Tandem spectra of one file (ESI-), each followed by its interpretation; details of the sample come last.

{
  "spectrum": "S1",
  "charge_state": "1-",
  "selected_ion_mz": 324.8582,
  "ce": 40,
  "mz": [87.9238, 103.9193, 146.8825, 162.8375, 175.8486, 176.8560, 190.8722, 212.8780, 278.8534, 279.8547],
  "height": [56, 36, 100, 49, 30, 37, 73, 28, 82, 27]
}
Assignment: Reads as inorganic or metal-containing ion. (p = 0.80). Retention time: 145 s.

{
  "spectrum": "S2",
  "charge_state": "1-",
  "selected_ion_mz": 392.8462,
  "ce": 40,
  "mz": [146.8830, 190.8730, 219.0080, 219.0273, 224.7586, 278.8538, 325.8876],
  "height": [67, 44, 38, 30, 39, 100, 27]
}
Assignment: Reads as inorganic or metal-containing ion. (p = 0.80). Retention time: 145 s.

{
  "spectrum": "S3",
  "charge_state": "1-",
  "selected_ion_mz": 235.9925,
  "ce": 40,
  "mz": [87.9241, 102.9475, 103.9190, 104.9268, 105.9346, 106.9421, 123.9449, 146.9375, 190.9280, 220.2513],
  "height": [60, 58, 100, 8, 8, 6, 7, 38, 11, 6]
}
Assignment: Reads as inorganic or metal-containing ion. (p = 0.80) The spectrum may be mixed. Retention time: 144 s.

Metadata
Sample origin: Edwardsiella tarda
Acquired on: Agilent 6470A
Preparation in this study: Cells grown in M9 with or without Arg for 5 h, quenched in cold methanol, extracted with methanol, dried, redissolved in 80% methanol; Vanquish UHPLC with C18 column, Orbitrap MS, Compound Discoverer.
Medium: M9 minimal medium
Material: Bacterial cells
Strain: ATCC 15947
Time: 5 h
Treatment: control (no arginine)
Study: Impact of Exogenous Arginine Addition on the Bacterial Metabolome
